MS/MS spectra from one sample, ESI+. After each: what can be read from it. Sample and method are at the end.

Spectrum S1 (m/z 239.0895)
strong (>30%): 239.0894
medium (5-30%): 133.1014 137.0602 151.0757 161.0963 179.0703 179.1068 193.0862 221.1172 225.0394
Tentative composition C10H16NaO5+. RT 3.5 min.
Peaks: 239.0894 C10H16NaO5+ (precursor); 179.0703 C10H11O3+ (H5NaO2 lost); 151.0757 C9H11O2+ (CH5NaO3 lost); 137.0602 C8H9O2+ (C2H7NaO3 lost)

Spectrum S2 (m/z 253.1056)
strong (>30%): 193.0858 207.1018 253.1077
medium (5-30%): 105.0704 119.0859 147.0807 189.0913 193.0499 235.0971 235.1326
Composition C13H17O5+; not identified further. A better scan would help confirm this. RT 3.5 min.
Peaks: 253.1077 C13H17O5+ (precursor); 235.0971 C13H15O4+ (H2O lost); 207.1018 C12H15O3+ (CH2O2 lost); 193.0858 C11H13O3+ (C2H4O2 lost); 193.0499 C10H9O4+ (C3H8O lost); 189.0913 C12H13O2+ (CH2O2 + H2O lost); 147.0807 C10H11O+ (C3H6O4 lost); 119.0859 C9H11+ (C4H6O5 lost); 105.0704 C8H9+ (C5H8O5 lost)

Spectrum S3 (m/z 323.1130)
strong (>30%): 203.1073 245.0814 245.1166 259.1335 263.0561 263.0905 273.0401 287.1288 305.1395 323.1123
Tentative composition C16H19O7+. A better scan would help confirm this. RT 3.5 min.
Peaks: 323.1123 C16H19O7+ (precursor); 263.0561 C13H11O6+ (C3H8O lost); 245.0814 C14H13O4+ (C2H6O3 lost); 203.1073 C13H15O2+ (C3H4O5 lost)

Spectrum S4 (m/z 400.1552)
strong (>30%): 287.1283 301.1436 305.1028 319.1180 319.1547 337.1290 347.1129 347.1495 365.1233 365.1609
Reads as metal adduct ion. RT 3.5 min.

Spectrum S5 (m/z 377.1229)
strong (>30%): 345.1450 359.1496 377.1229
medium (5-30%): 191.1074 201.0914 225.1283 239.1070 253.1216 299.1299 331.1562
Tentative composition C19H21O8+. RT 3.5 min.
Peaks: 377.1229 C19H21O8+ (precursor); 299.1299 C18H19O4+ (CH2O4 lost); 239.1070 C16H15O2+ (C3H6O6 lost); 225.1283 C16H17O+ (C3H4O7 lost); 201.0914 C13H13O2+ (C6H8O6 lost); 191.1074 C12H15O2+ (C7H6O6 lost)

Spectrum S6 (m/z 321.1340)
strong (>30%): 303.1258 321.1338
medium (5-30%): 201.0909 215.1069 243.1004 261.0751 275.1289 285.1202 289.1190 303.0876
C17H21O6+; most likely C17H20O6 as [M+H]+. No structure assigned. RT 3.5 min.
Peaks: 321.1338 C17H21O6+ (precursor); 275.1289 C16H19O4+ (CH2O2 lost); 215.1069 C14H15O2+ (C3H6O4 lost); 201.0909 C13H13O2+ (C4H8O4 lost)

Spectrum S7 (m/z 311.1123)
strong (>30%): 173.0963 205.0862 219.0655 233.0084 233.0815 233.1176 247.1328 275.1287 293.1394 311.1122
Tentative composition C15H19O7+. Another ion of the same compound would help confirm this. RT 3.5 min.
Peaks: 311.1122 C15H19O7+ (precursor); 233.1176 C14H17O3+ (CH2O4 lost); 233.0815 C13H13O4+ (C2H6O3 lost); 219.0655 C12H11O4+ (C3H8O3 lost); 205.0862 C12H13O3+ (C3H6O4 lost); 173.0963 C12H13O+ (C3H6O6 lost)

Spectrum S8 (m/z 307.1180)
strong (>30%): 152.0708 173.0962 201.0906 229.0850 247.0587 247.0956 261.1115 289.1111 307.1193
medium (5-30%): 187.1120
Composition C16H19O6+; not identified further. A better scan would help confirm this. RT 3.5 min.
Peaks: 307.1193 C16H19O6+ (precursor); 261.1115 C15H17O4+ (CH2O2 lost); 201.0906 C13H13O2+ (C3H6O4 lost); 187.1120 C13H15O+ (C3H4O5 lost); 173.0962 C12H13O+ (C4H6O5 lost)

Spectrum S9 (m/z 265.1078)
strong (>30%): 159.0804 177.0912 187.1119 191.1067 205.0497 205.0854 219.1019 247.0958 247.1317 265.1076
Composition C14H17O5+; not identified further. RT 3.6 min.
Peaks: 265.1076 C14H17O5+ (precursor); 219.1019 C13H15O3+ (CH2O2 lost); 205.0497 C11H9O4+ (C3H8O lost); 191.1067 C12H15O2+ (C2H2O3 lost); 187.1119 C13H15O+ (CH2O4 lost); 177.0912 C11H13O2+ (C3H4O3 lost); 159.0804 C11H11O+ (C3H6O4 lost)

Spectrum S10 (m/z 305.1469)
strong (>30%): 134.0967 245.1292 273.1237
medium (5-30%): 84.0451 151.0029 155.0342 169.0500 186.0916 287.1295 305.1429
Low-mass fragments fit 134.0967 C9H12N+, 84.0451 C4H6NO+. Possible markers: 84.0451 (glutamate or glutamine fragment). RT 3.6 min.

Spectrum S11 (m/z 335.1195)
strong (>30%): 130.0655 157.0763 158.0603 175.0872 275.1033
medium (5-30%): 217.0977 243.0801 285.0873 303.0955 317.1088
Probably not a sample metabolite as such: calcium adduct ion, CaC8H24N4O6Na+. RT 3.6 min.

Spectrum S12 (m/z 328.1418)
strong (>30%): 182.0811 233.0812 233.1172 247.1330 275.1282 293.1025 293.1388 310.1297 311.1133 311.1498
Tentative composition C15H22NO7+. RT 3.6 min.
Peaks: 311.1133 C15H19O7+ (NH3 lost); 310.1297 C15H20NO6+ (H2O lost); 293.1025 C15H17O6+ (H2O + NH3 lost); 233.1172 C14H17O3+ (CH5NO4 lost); 233.0812 C13H13O4+ (C2H9NO3 lost); 182.0811 C9H12NO3+ (C6H10O4 lost)

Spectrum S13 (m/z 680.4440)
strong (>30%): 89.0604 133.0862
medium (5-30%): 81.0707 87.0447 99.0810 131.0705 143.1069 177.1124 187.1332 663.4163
Tentatively OCCOCCOCCOCCOCCOCCOCCCCOCCOCCOCCOCCOCCOCCOCCO or a related isomer (C30H62O15, [M+NH4]+). Class: Organooxygen compounds. RT 3.6 min.
Structure candidates for C30H62O15 [M+NH4]+, most likely first: CCOCCOCCOCCOCCOCCOCCOCCOCCOCCOCCOCCOCCOCCOCCO 0.30; OCCOCCOCCOCCOCCOCCOCCCCOCCOCCOCCOCCOCCOCCOCCO 0.17; other 0.53
Peaks: 663.4163 C30H63O15+ (NH3 lost); 187.1332 C10H19O3+; 177.1124 C8H17O4+; 143.1069 C8H15O2+; 133.0862 C6H13O3+; 131.0705 C6H11O3+; 99.0810 C6H11O+; 89.0604 C4H9O2+; 87.0447 C4H7O2+; 81.0707 C6H9+

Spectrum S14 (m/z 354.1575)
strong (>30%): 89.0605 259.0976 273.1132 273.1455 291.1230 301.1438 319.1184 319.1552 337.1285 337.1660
Probably not a sample metabolite as such: calcium adduct ion, CaC13H30O8+. RT 3.7 min.

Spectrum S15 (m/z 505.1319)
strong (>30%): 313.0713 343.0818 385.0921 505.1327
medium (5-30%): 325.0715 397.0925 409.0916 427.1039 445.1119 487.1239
Mass differences fit H2O to 487.1239, C2H4O2 to 445.1119, C6H10O5 to 343.0818. Tentative formulas, best first: C22H26NaO12+ 0.53. Top candidate: [M+Na]+ of C22H26O12. If C22H26NaO12+: main product ions: 487.1239 C22H24NaO11+, 313.0713 C17H13O6+. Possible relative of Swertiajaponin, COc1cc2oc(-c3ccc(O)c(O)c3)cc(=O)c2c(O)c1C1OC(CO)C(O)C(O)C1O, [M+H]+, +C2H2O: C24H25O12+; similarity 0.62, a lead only. RT 3.7 min.

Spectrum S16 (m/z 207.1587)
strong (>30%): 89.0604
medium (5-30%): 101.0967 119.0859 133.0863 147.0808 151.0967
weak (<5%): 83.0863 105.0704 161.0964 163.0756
[M+H]+ of C10H22O4; best candidate, uncertain: Triethylene glycol monobutyl ether, CCCCOCCOCCOCCO. Class: Organooxygen compounds. RT 3.7 min.
Structure candidates for C10H22O4 [M+H]+, most likely first: Triethylene glycol monobutyl ether, CCCCOCCOCCOCCO 0.63; other 0.37
Peaks: 151.0967 C6H15O4+ (C4H8 lost); 133.0863 C6H13O3+ (C4H10O lost); 119.0859 C9H11+ (CH12O4 lost); 105.0704 C8H9+ (C2H14O4 lost); 101.0967 C6H13O+ (C4H10O3 lost); 89.0604 C4H9O2+ (C6H14O2 lost); 83.0863 C6H11+ (C4H12O4 lost)

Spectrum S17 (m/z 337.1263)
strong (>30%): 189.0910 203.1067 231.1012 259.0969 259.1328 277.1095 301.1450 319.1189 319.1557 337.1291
Tentative composition C17H21O7+. RT 3.7 min.
Peaks: 337.1291 C17H21O7+ (precursor); 319.1189 C17H19O6+ (H2O lost); 277.1095 C15H17O5+ (C2H4O2 lost); 259.1328 C16H19O3+ (CH2O4 lost); 259.0969 C15H15O4+ (C2H6O3 lost); 231.1012 C14H15O3+ (C3H6O4 lost); 203.1067 C13H15O2+ (C4H6O5 lost); 189.0910 C12H13O2+ (C5H8O5 lost)

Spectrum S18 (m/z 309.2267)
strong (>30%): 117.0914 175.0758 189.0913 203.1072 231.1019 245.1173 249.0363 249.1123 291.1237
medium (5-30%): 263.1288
Composition C15H33O6+; not identified further. A better scan would help confirm this. Much of the strong signal is not assigned to this ion. RT 3.7 min.

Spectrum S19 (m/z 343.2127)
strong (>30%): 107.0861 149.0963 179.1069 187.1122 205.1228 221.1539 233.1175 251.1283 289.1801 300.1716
C18H31O6+; most likely C18H30O6 as [M+H]+. No structure assigned. RT 3.7 min.
Peaks: 289.1801 C18H25O3+ (3 H2O lost); 221.1539 C14H21O2+ (C4H10O4 lost); 187.1122 C13H15O+ (C5H16O5 lost); 179.1069 C11H15O2+ (C7H16O4 lost); 149.0963 C10H13O+ (C8H18O5 lost); 107.0861 C8H11+

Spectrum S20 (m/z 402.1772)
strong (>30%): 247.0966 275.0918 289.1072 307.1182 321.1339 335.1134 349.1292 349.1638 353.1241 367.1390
Reads as metal adduct ion. RT 3.7 min.

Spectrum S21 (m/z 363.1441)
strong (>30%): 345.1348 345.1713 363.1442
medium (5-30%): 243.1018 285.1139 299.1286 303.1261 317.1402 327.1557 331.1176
C19H23O7+; most likely C19H22O7 as [M+H]+. No structure assigned. RT 3.7 min.
Peaks: 363.1442 C19H23O7+ (precursor); 345.1348 C19H21O6+ (H2O lost); 331.1176 C18H19O6+ (CH4O lost); 317.1402 C18H21O5+ (CH2O2 lost); 299.1286 C18H19O4+ (CH2O2 + H2O lost); 285.1139 C17H17O4+ (C2H6O3 lost); 243.1018 C15H15O3+ (C4H8O4 lost)

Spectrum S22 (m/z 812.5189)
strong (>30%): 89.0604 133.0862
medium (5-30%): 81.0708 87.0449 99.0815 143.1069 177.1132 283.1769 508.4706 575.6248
C36H78NO18+; most likely C36H74O18 as [M+NH4]+. No structure assigned. Class: Organooxygen compounds. RT 3.8 min.
Structure candidates for C36H74O18 [M+NH4]+, most likely first: CCC(COCCOCCOCCOCCOCCO)(COCCOCCOCCOCCOCCO)COCCOCCOCCOCCOCCO 0.30; CCC(COCCOCCOCCOCCO)(COCCOCCOCCOCCO)COCCOCCOCCOCCOCCOCCOCCO (in silico) 0.05; CCC(CO)(COCCOCCOCCOCCOCCOCCOCCO)COCCOCCOCCOCCOCCOCCOCCOCCO (in silico) 0.04; other 0.61
Peaks: 283.1769 C12H27O7+; 177.1132 C8H17O4+; 143.1069 C8H15O2+; 133.0862 C6H13O3+; 99.0815 C6H11O+; 89.0604 C4H9O2+; 87.0449 C4H7O2+; 81.0708 C6H9+

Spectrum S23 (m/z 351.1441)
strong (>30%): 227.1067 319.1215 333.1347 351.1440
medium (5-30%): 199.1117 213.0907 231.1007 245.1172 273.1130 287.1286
C18H23O7+; most likely C18H22O7 as [M+H]+. No structure assigned. RT 3.8 min.
Peaks: 351.1440 C18H23O7+ (precursor); 333.1347 C18H21O6+ (H2O lost); 287.1286 C17H19O4+ (CH2O2 + H2O lost); 273.1130 C16H17O4+ (C2H6O3 lost); 245.1172 C15H17O3+ (C3H6O4 lost); 227.1067 C15H15O2+ (C3H8O5 lost); 213.0907 C14H13O2+ (C4H10O5 lost); 199.1117 C14H15O+ (C4H8O6 lost)

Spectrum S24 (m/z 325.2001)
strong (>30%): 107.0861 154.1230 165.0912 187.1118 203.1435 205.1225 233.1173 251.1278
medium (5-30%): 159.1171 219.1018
C18H29O5+; most likely C18H28O5 as [M+H]+. No structure assigned. RT 3.8 min.
Peaks: 251.1278 C14H19O4+ (C4H10O lost); 205.1225 C13H17O2+ (C5H12O3 lost); 203.1435 C14H19O+ (C4H10O4 lost); 165.0912 C10H13O2+ (C8H16O3 lost); 159.1171 C12H15+ (C6H14O5 lost); 107.0861 C8H11+

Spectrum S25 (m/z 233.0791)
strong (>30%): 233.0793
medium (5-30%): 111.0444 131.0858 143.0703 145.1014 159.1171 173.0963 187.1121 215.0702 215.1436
C11H14NaO4+; most likely C11H14O4 as [M+Na]+. No structure assigned. RT 3.9 min.
Peaks: 233.0793 C11H14NaO4+ (precursor); 143.0703 C7H11O3+ (C4H3NaO lost); 131.0858 C10H11+ (CH3NaO4 lost); 111.0444 C6H7O2+ (C5H7NaO2 lost)

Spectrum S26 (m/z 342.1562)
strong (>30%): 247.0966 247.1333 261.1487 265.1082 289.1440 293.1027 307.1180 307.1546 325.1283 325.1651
C16H24NO7+; most likely C16H20O7 as [M+NH4]+. No structure assigned. RT 3.9 min.
Peaks: 325.1283 C16H21O7+ (NH3 lost); 307.1180 C16H19O6+ (H2O + NH3 lost); 293.1027 C15H17O6+ (CH7NO lost); 265.1082 C14H17O5+ (C2H7NO2 lost); 247.1333 C15H19O3+ (CH5NO4 lost); 247.0966 C14H15O4+ (C2H9NO3 lost)

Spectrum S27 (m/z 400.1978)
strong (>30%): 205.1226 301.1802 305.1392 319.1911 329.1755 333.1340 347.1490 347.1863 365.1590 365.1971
C19H30NO8+; most likely C19H26O8 as [M+NH4]+. No structure assigned. RT 3.9 min.
Peaks: 365.1590 C19H25O7+ (H2O + NH3 lost); 347.1490 C19H23O6+ (2 H2O + NH3 lost); 333.1340 C18H21O6+ (CH9NO2 lost); 305.1392 C17H21O5+ (C2H9NO3 lost); 205.1226 C13H17O2+ (C6H13NO6 lost)

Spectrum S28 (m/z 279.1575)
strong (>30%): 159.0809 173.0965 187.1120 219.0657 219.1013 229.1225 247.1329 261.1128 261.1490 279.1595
C16H23O4+; most likely C16H22O4 as [M+H]+. No structure assigned. A better scan would help confirm this. RT 3.9 min.
Peaks: 279.1595 C16H23O4+ (precursor); 261.1490 C16H21O3+ (H2O lost); 247.1329 C15H19O3+ (CH4O lost); 229.1225 C15H17O2+ (CH6O2 lost); 219.1013 C13H15O3+ (C3H8O lost); 187.1120 C13H15O+ (C3H8O3 lost); 173.0965 C12H13O+ (C4H10O3 lost); 159.0809 C11H11O+ (C5H12O3 lost)

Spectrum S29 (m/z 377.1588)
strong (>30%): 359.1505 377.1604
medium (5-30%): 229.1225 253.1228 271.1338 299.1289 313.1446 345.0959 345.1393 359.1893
C20H25O7+; most likely C20H24O7 as [M+H]+. No structure assigned. RT 3.9 min.
Structure candidates for C20H24O7 [M+H]+, most likely first: Ailanthone, C=C1C(O)C2(O)OCC34C(CC5C(C)=CC(=O)C(O)C5(C)C23)OC(=O)CC14 0.43; Shinjudilactone, CC1=CC(=O)C(O)C2(C)C1CC1OC(=O)CC3C(C)C4(O)C(=O)OCC13C42 0.14; CC1C(=O)OC2CC34C5CC(C(C)(C)C)C36CC(=O)OC6OC4(C(=O)O5)C21 0.04; other 0.39
Peaks: 377.1604 C20H25O7+ (precursor); 359.1505 C20H23O6+ (H2O lost); 313.1446 C19H21O4+ (CH2O2 + H2O lost); 299.1289 C18H19O4+ (C2H6O3 lost); 271.1338 C17H19O3+ (C3H6O4 lost); 253.1228 C17H17O2+ (C3H8O5 lost); 229.1225 C15H17O2+ (C5H8O5 lost)

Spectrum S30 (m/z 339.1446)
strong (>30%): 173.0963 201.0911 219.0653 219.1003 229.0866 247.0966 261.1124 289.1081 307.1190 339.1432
C17H23O7+; most likely C17H22O7 as [M+H]+. No structure assigned. RT 4.0 min.
Peaks: 339.1432 C17H23O7+ (precursor); 307.1190 C16H19O6+ (CH4O lost); 289.1081 C16H17O5+ (CH6O2 lost); 261.1124 C15H17O4+ (C2H6O3 lost); 247.0966 C14H15O4+ (C3H8O3 lost); 229.0866 C14H13O3+ (C3H10O4 lost); 219.0653 C12H11O4+ (C5H12O3 lost); 201.0911 C13H13O2+ (C4H10O5 lost); 173.0963 C12H13O+ (C5H10O6 lost)

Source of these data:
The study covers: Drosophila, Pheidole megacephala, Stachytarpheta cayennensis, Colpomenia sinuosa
Acquired on: Q Exactive
Method: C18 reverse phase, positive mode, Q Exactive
Extract: methanol (100%)
Latitude and longitude as deposited: 21.62 N, 158.01 W
Material: seawater dissolved organic matter
Title: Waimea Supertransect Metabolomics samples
